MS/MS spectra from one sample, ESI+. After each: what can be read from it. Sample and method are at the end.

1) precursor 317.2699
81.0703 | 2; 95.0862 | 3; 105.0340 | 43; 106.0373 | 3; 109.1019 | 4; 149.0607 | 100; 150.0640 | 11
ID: C18H37O4+; most likely C18H36O4 as [M+H]+. No structure assigned. RT 6.2 min.

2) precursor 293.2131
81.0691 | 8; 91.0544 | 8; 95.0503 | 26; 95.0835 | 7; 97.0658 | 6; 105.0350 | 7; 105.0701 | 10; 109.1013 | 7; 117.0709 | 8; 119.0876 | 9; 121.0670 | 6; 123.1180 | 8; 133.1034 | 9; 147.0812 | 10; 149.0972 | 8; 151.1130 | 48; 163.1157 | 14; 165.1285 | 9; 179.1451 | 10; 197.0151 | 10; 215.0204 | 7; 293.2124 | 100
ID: Composition C18H29O3+; not identified further. A better scan would help confirm this. (p = 0.95). RT 6.2 min.
Peak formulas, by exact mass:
- 81.0691 = C6H9+
- 91.0544 = C7H7+
- 95.0503 = C6H7O+
- 97.0658 = C6H9O+
- 105.0350 = C7H5O+
- 105.0701 = C8H9+
- 109.1013 = C8H13+
- 117.0709 = C9H9+
- 119.0876 = C9H11+
- 121.0670 = C8H9O+
- 123.1180 = C9H15+
- 133.1034 = C10H13+
- 147.0812 = C10H11O+
- 149.0972 = C10H13O+
- 151.1130 = C10H15O+
- 165.1285 = C11H17O+
- 179.1451 = C12H19O+
- 293.2124 = precursor

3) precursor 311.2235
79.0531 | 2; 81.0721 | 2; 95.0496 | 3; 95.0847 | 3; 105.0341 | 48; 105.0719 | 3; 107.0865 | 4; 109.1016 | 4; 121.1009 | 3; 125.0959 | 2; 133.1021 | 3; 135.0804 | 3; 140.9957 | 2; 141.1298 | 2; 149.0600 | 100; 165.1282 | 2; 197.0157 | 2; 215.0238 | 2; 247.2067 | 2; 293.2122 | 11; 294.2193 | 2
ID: C18H31O4+; most likely C18H30O4 as [M+H]+. No structure assigned. (p = 0.88). RT 6.3 min.
Peak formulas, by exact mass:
- 105.0341 = C7H5O+
- 107.0865 = C8H11+
- 109.1016 = C8H13+
- 149.0600 = C9H9O2+
- 293.2122 = C18H29O3+

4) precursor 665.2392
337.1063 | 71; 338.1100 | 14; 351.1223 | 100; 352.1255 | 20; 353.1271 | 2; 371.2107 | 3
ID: Ranked ion formulas (unconfirmed): C39H37O10+ (score 0.14, explains 97%). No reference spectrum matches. RT 6.4 min.

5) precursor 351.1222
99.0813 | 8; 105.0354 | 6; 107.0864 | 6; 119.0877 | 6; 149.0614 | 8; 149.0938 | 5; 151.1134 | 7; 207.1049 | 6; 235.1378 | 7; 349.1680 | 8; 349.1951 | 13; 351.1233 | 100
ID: Composition C21H19O5+; not identified further. A better scan would help confirm this. RT 6.4 min.

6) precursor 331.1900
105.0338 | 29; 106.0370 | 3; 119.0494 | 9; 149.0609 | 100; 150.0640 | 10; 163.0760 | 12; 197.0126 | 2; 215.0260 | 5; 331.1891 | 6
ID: [M+Na]+ of C18H28O4; best candidate, uncertain: 2-(2-heptoxyethoxy)ethyl benzoate, CCCCCCCOCCOCCOC(=O)c1ccccc1. (p = 0.58). RT 6.4 min.
Peak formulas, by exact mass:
- 105.0338 = C7H5O+
- 119.0494 = C8H7O+
- 149.0609 = C9H9O2+
- 163.0760 = C10H11O2+
- 331.1891 = precursor
Ranked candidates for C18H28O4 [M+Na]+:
- 2-(2-heptoxyethoxy)ethyl benzoate, CCCCCCCOCCOCCOC(=O)c1ccccc1 (0.58)
- other (0.42)

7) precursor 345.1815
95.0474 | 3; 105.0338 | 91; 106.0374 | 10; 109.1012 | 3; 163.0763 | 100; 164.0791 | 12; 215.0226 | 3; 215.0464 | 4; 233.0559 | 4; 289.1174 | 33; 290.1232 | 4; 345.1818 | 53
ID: C15H31NaO5P+; most likely C15H31O5P as [M+Na]+. No structure assigned. A better scan would help confirm this. (p = 0.73). RT 6.5 min.
Peak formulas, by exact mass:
- 105.0338 = C7H5O+
- 163.0763 = C10H11O2+
- 233.0559 = C7H15NaO5P+
- 289.1174 = C11H23NaO5P+
- 345.1818 = precursor
Ranked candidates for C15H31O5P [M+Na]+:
- butyl 3-dibutoxyphosphorylpropanoate, CCCCOC(=O)CCP(=O)(OCCCC)OCCCC (0.33)
- butyl 2-dibutoxyphosphorylpropanoate, CCCCOC(=O)C(C)P(=O)(OCCCC)OCCCC (0.05)
- other (0.62)

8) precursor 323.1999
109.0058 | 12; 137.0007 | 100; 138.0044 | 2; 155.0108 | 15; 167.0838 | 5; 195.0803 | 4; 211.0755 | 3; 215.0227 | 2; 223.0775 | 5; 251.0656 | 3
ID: Likely butyl 3-dibutoxyphosphorylpropanoate, CCCCOC(=O)CCP(=O)(OCCCC)OCCCC (C15H31O5P, [M+H]+). Class: Organic phosphonic acids and derivatives. (p = 0.71). RT 6.5 min.
Peak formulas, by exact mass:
- 109.0058 = C2H6O3P+
- 137.0007 = C3H6O4P+
- 155.0108 = C3H8O5P+
- 167.0838 = C6H16O3P+
- 195.0803 = C7H16O4P+
Ranked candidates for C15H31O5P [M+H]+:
- butyl 3-dibutoxyphosphorylpropanoate, CCCCOC(=O)CCP(=O)(OCCCC)OCCCC (0.71)
- other (0.29)

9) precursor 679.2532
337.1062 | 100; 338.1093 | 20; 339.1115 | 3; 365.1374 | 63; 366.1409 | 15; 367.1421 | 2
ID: Ion formula probably C38H40NaO10+. This ion alone may not settle the call. (p = 0.65). RT 6.6 min.

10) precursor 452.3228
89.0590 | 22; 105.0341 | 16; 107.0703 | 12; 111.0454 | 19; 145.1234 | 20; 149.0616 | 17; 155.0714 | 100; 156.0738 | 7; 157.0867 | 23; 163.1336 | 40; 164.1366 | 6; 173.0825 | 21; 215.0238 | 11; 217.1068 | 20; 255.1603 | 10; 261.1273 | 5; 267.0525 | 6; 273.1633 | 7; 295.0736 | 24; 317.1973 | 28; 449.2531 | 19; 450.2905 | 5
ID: [M+NH4]+ of C22H42O8; best candidate, uncertain: Bis[2-(2-butoxyethoxy)ethyl] hexandioate, CCCCOCCOCCOC(=O)CCCCC(=O)OCCOCCOCCCC. (p = 0.66). RT 6.7 min.
Peak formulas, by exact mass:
- 89.0590 = C4H9O2+
- 105.0341 = C7H5O+
- 107.0703 = C4H11O3+
- 111.0454 = C6H7O2+
- 145.1234 = C8H17O2+
- 149.0616 = C9H9O2+
- 155.0714 = C8H11O3+
- 157.0867 = C8H13O3+
- 163.1336 = C8H19O3+
- 173.0825 = C8H13O4+
- 217.1068 = C10H17O5+
Ranked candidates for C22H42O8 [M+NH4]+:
- Bis[2-(2-butoxyethoxy)ethyl] hexandioate, CCCCOCCOCCOC(=O)CCCCC(=O)OCCOCCOCCCC (0.66)
- bis[2-[2-(2-methylpropoxy)ethoxy]ethyl] hexanedioate, CC(C)COCCOCCOC(=O)CCCCC(=O)OCCOCCOCC(C)C (0.05)
- other (0.29)

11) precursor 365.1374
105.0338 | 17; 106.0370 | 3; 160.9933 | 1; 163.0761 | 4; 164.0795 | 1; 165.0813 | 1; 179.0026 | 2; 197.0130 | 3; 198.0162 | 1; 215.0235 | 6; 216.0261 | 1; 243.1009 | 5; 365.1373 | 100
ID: [M+Na]+ of C20H22O5; best candidate, uncertain: Di(propylene glycol) dibenzoate, CC(COCC(C)OC(=O)c1ccccc1)OC(=O)c1ccccc1. (p = 0.55). RT 6.8 min.
Peak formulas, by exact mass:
- 105.0338 = C7H5O+
- 163.0761 = C10H11O2+
- 365.1373 = precursor
Ranked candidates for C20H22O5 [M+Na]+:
- Di(propylene glycol) dibenzoate, CC(COCC(C)OC(=O)c1ccccc1)OC(=O)c1ccccc1 (0.55)
- 2-(2-benzoyloxypropoxy)propyl benzoate, CC(COC(=O)c1ccccc1)OCC(C)OC(=O)c1ccccc1 (0.16)
- 2-(1-benzoyloxypropan-2-yloxy)propyl benzoate, CC(COC(=O)c1ccccc1)OC(C)COC(=O)c1ccccc1 (0.07)
- other (0.22)

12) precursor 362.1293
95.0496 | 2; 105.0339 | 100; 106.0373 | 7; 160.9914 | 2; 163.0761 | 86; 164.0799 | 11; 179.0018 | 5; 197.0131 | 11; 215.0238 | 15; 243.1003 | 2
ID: No formula scored well. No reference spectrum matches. RT 6.8 min.

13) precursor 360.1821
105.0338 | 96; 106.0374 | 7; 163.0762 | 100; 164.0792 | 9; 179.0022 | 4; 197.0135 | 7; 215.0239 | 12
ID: [M+NH4]+ of C20H22O5; best candidate, uncertain: Di(propylene glycol) dibenzoate, CC(COCC(C)OC(=O)c1ccccc1)OC(=O)c1ccccc1. Class: Benzene and substituted derivatives. (p = 0.62). RT 6.8 min.
Peak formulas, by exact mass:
- 105.0338 = C7H5O+
- 163.0762 = C10H11O2+
Ranked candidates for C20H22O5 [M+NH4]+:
- Di(propylene glycol) dibenzoate, CC(COCC(C)OC(=O)c1ccccc1)OC(=O)c1ccccc1 (0.62)
- 2-(2-benzoyloxypropoxy)propyl benzoate, CC(COC(=O)c1ccccc1)OCC(C)OC(=O)c1ccccc1 (0.14)
- 2-(1-benzoyloxypropan-2-yloxy)propyl benzoate, CC(COC(=O)c1ccccc1)OC(C)COC(=O)c1ccccc1 (0.06)
- 3-(3-benzoyloxypropoxy)propyl benzoate, O=C(OCCCOCCCOC(=O)c1ccccc1)c1ccccc1 (0.04)
- other (0.14)

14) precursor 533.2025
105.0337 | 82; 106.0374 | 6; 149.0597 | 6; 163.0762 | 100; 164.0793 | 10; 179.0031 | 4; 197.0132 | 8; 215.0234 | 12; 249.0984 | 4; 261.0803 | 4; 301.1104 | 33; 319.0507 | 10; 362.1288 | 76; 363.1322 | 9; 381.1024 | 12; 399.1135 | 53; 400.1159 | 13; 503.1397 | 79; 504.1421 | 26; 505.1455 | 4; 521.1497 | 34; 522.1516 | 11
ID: Ion formula probably C26H26FN8O4+. The call may need more than this one scan. (p = 0.75). RT 6.8 min.
Ranked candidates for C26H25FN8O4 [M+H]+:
- C#CCN(Cc1cc2c(=O)[nH]c(C)nc2cc1C)c1ccc(C(=O)NC(CCc2nn[nH]n2)C(=O)O)c(F)c1 (0.57)
- other (0.43)

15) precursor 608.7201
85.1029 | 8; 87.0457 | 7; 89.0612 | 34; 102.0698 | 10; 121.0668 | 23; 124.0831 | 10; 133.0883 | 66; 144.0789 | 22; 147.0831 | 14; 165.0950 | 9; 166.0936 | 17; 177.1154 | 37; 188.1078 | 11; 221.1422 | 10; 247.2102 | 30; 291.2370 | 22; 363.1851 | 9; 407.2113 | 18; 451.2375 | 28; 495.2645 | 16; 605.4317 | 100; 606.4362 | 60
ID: Fragments with one fitting formula: 89.0612 C4H9O2+, 87.0457 C4H7O2+, 85.1029 C6H13+. No formula scored well. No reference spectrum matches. RT 6.9 min.

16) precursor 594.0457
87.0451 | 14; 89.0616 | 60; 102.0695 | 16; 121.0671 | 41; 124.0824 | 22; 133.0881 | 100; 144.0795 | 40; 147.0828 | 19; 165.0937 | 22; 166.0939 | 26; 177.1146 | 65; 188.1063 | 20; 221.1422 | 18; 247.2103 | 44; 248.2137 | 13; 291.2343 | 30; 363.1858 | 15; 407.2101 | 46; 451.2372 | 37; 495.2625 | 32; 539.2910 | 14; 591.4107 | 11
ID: Fragments with one fitting formula: 89.0616 C4H9O2+, 87.0451 C4H7O2+. No formula scored well. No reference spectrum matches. RT 6.9 min.

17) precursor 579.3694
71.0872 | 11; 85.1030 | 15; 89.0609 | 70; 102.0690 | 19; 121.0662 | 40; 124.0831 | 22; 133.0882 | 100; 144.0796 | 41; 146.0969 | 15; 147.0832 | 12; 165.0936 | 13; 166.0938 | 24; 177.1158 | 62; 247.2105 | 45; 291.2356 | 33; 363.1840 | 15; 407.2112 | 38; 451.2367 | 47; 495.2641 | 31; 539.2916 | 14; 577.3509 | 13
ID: Fragments with one fitting formula: 89.0609 C4H9O2+, 85.1030 C6H13+, 71.0872 C5H11+. No formula scored well. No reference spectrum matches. RT 6.9 min.

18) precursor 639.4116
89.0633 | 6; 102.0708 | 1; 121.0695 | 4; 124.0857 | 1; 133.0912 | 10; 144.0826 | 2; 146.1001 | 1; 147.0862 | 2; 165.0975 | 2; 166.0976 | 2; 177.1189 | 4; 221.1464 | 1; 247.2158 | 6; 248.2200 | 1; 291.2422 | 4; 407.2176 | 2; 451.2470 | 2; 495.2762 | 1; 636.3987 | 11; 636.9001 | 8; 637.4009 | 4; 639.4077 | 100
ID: Ion formula probably C33H60NaO10+. A better scan would help confirm this. RT 7.0 min.

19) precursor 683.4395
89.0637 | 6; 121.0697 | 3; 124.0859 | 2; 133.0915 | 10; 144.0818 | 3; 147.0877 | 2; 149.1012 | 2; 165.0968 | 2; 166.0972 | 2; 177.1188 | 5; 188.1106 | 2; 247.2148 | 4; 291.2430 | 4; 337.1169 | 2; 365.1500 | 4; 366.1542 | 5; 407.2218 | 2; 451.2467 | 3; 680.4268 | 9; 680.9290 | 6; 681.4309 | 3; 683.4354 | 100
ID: Ion formula probably C35H64NaO11+. A better scan would help confirm this. RT 7.0 min.

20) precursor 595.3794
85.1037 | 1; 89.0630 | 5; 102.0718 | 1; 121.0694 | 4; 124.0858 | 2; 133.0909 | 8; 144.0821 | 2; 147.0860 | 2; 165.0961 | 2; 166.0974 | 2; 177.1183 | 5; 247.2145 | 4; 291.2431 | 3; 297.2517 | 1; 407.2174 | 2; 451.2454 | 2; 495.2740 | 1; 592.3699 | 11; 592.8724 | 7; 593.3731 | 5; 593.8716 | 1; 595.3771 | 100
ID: Ion formula probably C31H56NaO9+. A better scan would help confirm this. RT 7.0 min.

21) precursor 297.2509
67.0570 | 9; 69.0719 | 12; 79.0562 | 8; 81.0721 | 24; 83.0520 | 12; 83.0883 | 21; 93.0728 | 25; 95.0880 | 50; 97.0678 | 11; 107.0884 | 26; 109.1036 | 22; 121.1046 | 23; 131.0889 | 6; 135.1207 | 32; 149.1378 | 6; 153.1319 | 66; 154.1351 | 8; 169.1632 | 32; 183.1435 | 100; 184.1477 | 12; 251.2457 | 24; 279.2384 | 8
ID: Neutral losses: CH2O2 to 251.2457. Fragments with one fitting formula: 79.0562 C6H7+, 69.0719 C5H9+. No formula scored well. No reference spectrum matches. RT 7.1 min.

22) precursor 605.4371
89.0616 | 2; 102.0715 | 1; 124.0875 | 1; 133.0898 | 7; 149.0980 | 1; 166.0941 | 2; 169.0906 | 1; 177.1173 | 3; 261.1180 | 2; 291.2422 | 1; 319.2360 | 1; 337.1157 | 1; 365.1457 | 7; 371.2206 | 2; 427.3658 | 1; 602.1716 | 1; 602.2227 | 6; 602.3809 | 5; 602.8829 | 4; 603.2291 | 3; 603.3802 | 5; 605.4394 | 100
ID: Fragments with one fitting formula: 89.0616 C4H9O2+. No formula scored well. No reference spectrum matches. RT 7.1 min.

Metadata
Organism: Homo sapiens
Mass spectrometer: maXis
Preparation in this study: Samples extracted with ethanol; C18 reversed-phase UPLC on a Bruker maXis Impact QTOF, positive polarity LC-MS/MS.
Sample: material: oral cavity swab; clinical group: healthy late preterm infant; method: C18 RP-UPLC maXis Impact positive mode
